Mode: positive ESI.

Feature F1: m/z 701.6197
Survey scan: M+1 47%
strong (>30%): 384.3252 [C26H42NO+] 401.3524 [C26H45N2O+]
medium (5-30%): 105.0697 [C8H9+] 117.0694 [C9H9+] 131.0853 [C10H11+] 355.2992 [C25H39O+] 665.5952 [C44H77N2O2+ loss of 2 H2O]
Call: [M+H]+ of C44H80N2O4; a weak lead is CCCCCCC(O)CCCCCCCCCCC(=O)NCc1cccc(CNC(=O)CCCCCCCCCCC(O)CCCCCC)c1 or something close to it. tR 11.3 min.
Candidates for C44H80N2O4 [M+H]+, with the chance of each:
0.53 CCCCCCC(O)CCCCCCCCCCC(=O)NCc1cccc(CNC(=O)CCCCCCCCCCC(O)CCCCCC)c1
0.47 something else

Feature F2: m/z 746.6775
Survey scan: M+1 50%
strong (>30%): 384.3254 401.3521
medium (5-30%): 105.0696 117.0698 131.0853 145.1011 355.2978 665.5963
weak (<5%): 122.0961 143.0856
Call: Small ions: 145.1011 C11H13+, 131.0853 C10H11+, 117.0698 C9H9+, 105.0696 C8H9+. tR 11.1 min.

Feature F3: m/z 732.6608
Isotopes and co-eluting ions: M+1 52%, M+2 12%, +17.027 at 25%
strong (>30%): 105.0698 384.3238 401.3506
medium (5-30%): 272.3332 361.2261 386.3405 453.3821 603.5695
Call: Small ions: 105.0698 C8H9+. Tentative formulas, best first: C45H86N3O4+ 0.16. tR 11.5 min.

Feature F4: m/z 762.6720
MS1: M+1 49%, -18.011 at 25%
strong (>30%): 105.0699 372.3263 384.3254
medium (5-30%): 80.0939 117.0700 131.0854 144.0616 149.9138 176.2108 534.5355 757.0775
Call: Small ions: 131.0854 C10H11+, 117.0700 C9H9+, 105.0699 C8H9+. tR 11.3 min.

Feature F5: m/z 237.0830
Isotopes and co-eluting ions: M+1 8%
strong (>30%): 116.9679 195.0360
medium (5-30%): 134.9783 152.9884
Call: Probably not a sample metabolite as such: calcium adduct ion, CaC8H21O3S+. tR 11.2 min.

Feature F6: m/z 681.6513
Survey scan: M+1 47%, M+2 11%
strong (>30%): 100.1120 [C6H14N+] 381.3830 [C24H49N2O+] 645.6291 [C42H81N2O2+ loss of 2 H2O]
medium (5-30%): 117.1384 [C6H17N2+] 364.3568 [C24H46NO+]
weak (<5%): 645.5242
Call: [M+H]+ of C42H84N2O4; a weak lead is CCCCCCC(O)CCCCCCCCCCC(=O)NCCCCCCNC(=O)CCCCCCCCCCC(O)CCCCCC or something close to it. Class: Fatty Acyls. tR 11.4 min.
Candidates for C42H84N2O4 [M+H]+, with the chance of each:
0.51 CCCCCCC(O)CCCCCCCCCCC(=O)NCCCCCCNC(=O)CCCCCCCCCCC(O)CCCCCC
0.49 something else

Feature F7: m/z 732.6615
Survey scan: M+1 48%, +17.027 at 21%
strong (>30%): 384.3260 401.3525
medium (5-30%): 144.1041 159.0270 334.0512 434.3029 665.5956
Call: Tentative formulas, best first: C45H86N3O4+ 0.10. tR 11.6 min.

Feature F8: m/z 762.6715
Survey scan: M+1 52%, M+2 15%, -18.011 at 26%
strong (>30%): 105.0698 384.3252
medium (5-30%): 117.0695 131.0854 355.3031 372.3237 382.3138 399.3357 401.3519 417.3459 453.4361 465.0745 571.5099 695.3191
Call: Small ions: 131.0854 C10H11+, 117.0695 C9H9+, 105.0698 C8H9+. tR 11.4 min.

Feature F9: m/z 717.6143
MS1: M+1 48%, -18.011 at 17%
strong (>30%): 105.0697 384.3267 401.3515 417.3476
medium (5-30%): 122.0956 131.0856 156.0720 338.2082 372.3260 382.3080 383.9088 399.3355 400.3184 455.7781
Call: Small ions: 131.0856 C10H11+, 122.0956 C8H12N+, 105.0697 C8H9+. Tentative formulas, best first: C44H81N2O5+ 0.32. tR 11.3 min.

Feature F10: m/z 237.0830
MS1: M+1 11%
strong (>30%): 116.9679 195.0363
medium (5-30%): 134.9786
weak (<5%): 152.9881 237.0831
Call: Probably not a sample metabolite as such: calcium adduct ion, CaC8H21O3S+. tR 11.6 min.

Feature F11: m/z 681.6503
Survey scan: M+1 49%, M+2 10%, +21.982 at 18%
strong (>30%): 100.1120 [C6H14N+] 381.3833 [C24H49N2O+] 645.6278 [C42H81N2O2+ loss of 2 H2O]
medium (5-30%): 117.1383 [C6H17N2+] 364.3567 [C24H46NO+]
Call: [M+H]+ of C42H84N2O4; a weak lead is CCCCCCC(O)CCCCCCCCCCC(=O)NCCCCCCNC(=O)CCCCCCCCCCC(O)CCCCCC or something close to it. Class: Fatty Acyls. tR 11.5 min.
Candidates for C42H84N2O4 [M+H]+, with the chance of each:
0.51 CCCCCCC(O)CCCCCCCCCCC(=O)NCCCCCCNC(=O)CCCCCCCCCCC(O)CCCCCC
0.49 something else

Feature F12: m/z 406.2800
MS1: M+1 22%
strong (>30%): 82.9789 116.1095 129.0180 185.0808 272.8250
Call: Composition C20H40NO7+; not identified further. A better scan would help confirm this. Some main peaks are unassigned, so the spectrum may be mixed. tR 11.2 min.

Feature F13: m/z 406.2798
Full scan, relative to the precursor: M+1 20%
strong (>30%): 129.0180 [C5H5O4+] 185.0807 [C9H13O4+] 388.1670
medium (5-30%): 180.2240 361.7722
Call: C20H40NO7+; most likely C20H36O7 as [M+NH4]+. No structure assigned. A better scan would help confirm this. tR 11.3 min.
Candidates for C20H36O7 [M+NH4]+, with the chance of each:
0.25 CCCCCCOC(=O)C(O)(CC(=O)OCCCC)CC(=O)OCCCC
0.13 CCCCCCOC(=O)CC(O)(CC(=O)OCCCC)C(=O)OCCCC (in silico)
0.03 tributyl 2-ethoxypropane-1,2,3-tricarboxylate, CCCCOC(=O)CC(CC(=O)OCCCC)(OCC)C(=O)OCCCC
0.59 something else

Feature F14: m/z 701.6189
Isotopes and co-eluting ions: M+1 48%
strong (>30%): 384.3254 [C26H42NO+] 401.3519 [C26H45N2O+]
medium (5-30%): 105.0697 [C8H9+] 117.0697 [C9H9+] 131.0854 [C10H11+] 355.2980 [C25H39O+] 367.2999 [C26H39O+] 665.5962 [C44H77N2O2+ loss of 2 H2O]
Call: [M+H]+ of C44H80N2O4; a weak lead is CCCCCCC(O)CCCCCCCCCCC(=O)NCc1cccc(CNC(=O)CCCCCCCCCCC(O)CCCCCC)c1 or something close to it. Class: Fatty Acyls. tR 11.5 min.
Candidates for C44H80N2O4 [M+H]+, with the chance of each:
0.54 CCCCCCC(O)CCCCCCCCCCC(=O)NCc1cccc(CNC(=O)CCCCCCCCCCC(O)CCCCCC)c1
0.46 something else

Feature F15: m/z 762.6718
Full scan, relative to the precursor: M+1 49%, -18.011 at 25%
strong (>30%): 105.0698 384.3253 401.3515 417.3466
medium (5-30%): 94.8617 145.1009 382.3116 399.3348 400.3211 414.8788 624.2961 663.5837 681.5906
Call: Small ions: 145.1009 C11H13+, 105.0698 C8H9+. tR 11.5 min.

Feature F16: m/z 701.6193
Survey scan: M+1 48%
strong (>30%): 384.3256 [C26H42NO+] 401.3518 [C26H45N2O+]
medium (5-30%): 105.0697 [C8H9+] 117.0699 [C9H9+] 131.0853 [C10H11+] 355.2987 [C25H39O+] 665.6003
Call: [M+H]+ of C44H80N2O4; a weak lead is CCCCCCC(O)CCCCCCCCCCC(=O)NCc1cccc(CNC(=O)CCCCCCCCCCC(O)CCCCCC)c1 or something close to it. Class: Fatty Acyls. tR 11.6 min.
Candidates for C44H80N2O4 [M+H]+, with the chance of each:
0.54 CCCCCCC(O)CCCCCCCCCCC(=O)NCc1cccc(CNC(=O)CCCCCCCCCCC(O)CCCCCC)c1
0.46 something else

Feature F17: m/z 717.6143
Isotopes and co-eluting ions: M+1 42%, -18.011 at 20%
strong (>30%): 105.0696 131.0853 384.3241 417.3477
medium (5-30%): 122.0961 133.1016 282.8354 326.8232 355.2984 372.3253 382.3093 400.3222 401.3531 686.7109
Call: Small ions: 133.1016 C10H13+, 131.0853 C10H11+, 122.0961 C8H12N+, 105.0696 C8H9+. Tentative formulas, best first: C44H81N2O5+ 0.50. tR 11.5 min.

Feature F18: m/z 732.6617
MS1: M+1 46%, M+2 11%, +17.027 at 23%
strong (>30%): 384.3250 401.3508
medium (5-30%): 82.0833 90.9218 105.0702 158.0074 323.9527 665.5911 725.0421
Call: Small ions: 105.0702 C8H9+. Tentative formulas, best first: C43H91NO5P+ 0.20. tR 11.2 min.

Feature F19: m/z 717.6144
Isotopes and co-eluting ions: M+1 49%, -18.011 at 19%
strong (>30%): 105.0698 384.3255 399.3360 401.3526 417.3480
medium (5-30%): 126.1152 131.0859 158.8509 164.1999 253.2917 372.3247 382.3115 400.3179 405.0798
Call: Small ions: 131.0859 C10H11+, 105.0698 C8H9+. Tentative formulas, best first: C44H81N2O5+ 0.31. tR 11.7 min.

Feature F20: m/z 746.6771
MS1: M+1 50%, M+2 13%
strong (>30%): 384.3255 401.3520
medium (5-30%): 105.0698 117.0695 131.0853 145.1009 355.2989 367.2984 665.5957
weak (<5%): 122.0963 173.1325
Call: Small ions: 145.1009 C11H13+, 131.0853 C10H11+, 117.0695 C9H9+, 105.0698 C8H9+. Tentative formulas, best first: C46H88N3O4+ 0.27. tR 11.4 min.

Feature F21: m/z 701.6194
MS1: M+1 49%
strong (>30%): 105.0697 [C8H9+] 384.3254 [C26H42NO+] 401.3521 [C26H45N2O+]
medium (5-30%): 117.0698 [C9H9+] 131.0854 [C10H11+] 145.1010 [C11H13+] 159.1166 [C12H15+] 187.1482 [C14H19+] 201.1632 [C15H21+] 215.1788 [C16H23+] 355.2992 [C25H39O+] 367.2971 665.5953 [C44H77N2O2+ loss of 2 H2O]
weak (<5%): 122.0964 [C8H12N+]
Call: [M+H]+ of C44H80N2O4; a weak lead is CCCCCCC(O)CCCCCCCCCCC(=O)NCc1cccc(CNC(=O)CCCCCCCCCCC(O)CCCCCC)c1 or something close to it. tR 11.4 min.
Candidates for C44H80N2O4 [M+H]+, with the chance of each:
0.53 CCCCCCC(O)CCCCCCCCCCC(=O)NCc1cccc(CNC(=O)CCCCCCCCCCC(O)CCCCCC)c1
0.47 something else

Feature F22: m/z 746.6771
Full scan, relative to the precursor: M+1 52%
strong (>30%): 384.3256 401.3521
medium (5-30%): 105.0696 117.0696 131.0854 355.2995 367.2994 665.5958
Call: Small ions: 131.0854 C10H11+, 117.0696 C9H9+, 105.0696 C8H9+. Tentative formulas, best first: C46H88N3O4+ 0.31. tR 11.7 min.

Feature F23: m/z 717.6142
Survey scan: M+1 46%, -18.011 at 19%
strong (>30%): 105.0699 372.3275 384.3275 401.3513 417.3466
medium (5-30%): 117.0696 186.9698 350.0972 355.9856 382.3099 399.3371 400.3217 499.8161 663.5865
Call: Small ions: 117.0696 C9H9+, 105.0699 C8H9+. tR 11.6 min.

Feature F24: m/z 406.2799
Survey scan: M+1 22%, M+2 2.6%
strong (>30%): 129.0179 [C5H5O4+] 185.0807 [C9H13O4+]
medium (5-30%): 80.0865 354.9815
Call: Best ion formula, uncertain: C20H40NO7+. A better scan would help confirm this. tR 11.5 min.
Candidates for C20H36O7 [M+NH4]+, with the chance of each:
0.15 CCCCCCCCCCCCOC(=O)CC(O)(CC(=O)OCC)C(=O)O
0.04 2-hydroxy-2-(2-oxo-2-tetradecoxyethyl)butanedioic acid, CCCCCCCCCCCCCCOC(=O)CC(O)(CC(=O)O)C(=O)O
0.03 CCCCCCCCCOC(=O)CC(O)(CC(=O)OCCCCC)C(=O)O
0.03 CCCCCCOC(=O)C(O)(CC(=O)OCCCC)CC(=O)OCCCC
0.03 CCCCCCCCCCOC(=O)CC(O)(CC(=O)OCCCC)C(=O)O
0.72 something else

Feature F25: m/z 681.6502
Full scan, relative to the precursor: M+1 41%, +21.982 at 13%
strong (>30%): 100.1119 [C6H14N+] 381.3833 [C24H49N2O+] 645.6278 [C42H81N2O2+ loss of 2 H2O]
medium (5-30%): 117.1385 [C6H17N2+] 364.3567 [C24H46NO+]
Call: [M+H]+ of C42H84N2O4; a weak lead is CCCCCCC(O)CCCCCCCCCCC(=O)NCCCCCCNC(=O)CCCCCCCCCCC(O)CCCCCC or something close to it. Class: Fatty Acyls. tR 11.6 min.
Candidates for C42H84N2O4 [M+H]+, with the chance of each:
0.51 CCCCCCC(O)CCCCCCCCCCC(=O)NCCCCCCNC(=O)CCCCCCCCCCC(O)CCCCCC
0.49 something else

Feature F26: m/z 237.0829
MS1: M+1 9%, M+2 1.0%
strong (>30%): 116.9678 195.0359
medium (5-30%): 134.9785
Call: Probably not a sample metabolite as such: calcium adduct ion, CaC8H21O3S+. tR 11.3 min.

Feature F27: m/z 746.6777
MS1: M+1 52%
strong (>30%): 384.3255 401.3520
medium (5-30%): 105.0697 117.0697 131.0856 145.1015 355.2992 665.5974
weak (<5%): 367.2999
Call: Small ions: 145.1015 C11H13+, 131.0856 C10H11+, 117.0697 C9H9+, 105.0697 C8H9+. tR 11.2 min.

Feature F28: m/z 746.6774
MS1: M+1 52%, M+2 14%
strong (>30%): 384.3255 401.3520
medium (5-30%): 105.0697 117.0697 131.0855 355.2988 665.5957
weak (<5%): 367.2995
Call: Small ions: 131.0855 C10H11+, 117.0697 C9H9+, 105.0697 C8H9+. Tentative formulas, best first: C46H88N3O4+ 0.13. tR 11.5 min.

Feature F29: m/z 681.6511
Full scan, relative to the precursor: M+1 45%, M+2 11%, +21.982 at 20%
strong (>30%): 100.1119 [C6H14N+] 381.3833 [C24H49N2O+] 645.6285 [C42H81N2O2+ loss of 2 H2O]
medium (5-30%): 117.1384 [C6H17N2+] 364.3564 [C24H46NO+]
Call: [M+H]+ of C42H84N2O4; a weak lead is CCCCCCC(O)CCCCCCCCCCC(=O)NCCCCCCNC(=O)CCCCCCCCCCC(O)CCCCCC or something close to it. tR 11.3 min.
Candidates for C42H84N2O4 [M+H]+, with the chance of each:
0.51 CCCCCCC(O)CCCCCCCCCCC(=O)NCCCCCCNC(=O)CCCCCCCCCCC(O)CCCCCC
0.49 something else

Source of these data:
Source: Homo sapiens
Mass spectrometer: Thermo Q Exactive Orbitrap
Material: lung cancer cells
Strain: A549
Time: 24 hours
Method: reversed phase C30, positive mode
Treatment: 13C3 serine tracer
Genotype: wild type
Project: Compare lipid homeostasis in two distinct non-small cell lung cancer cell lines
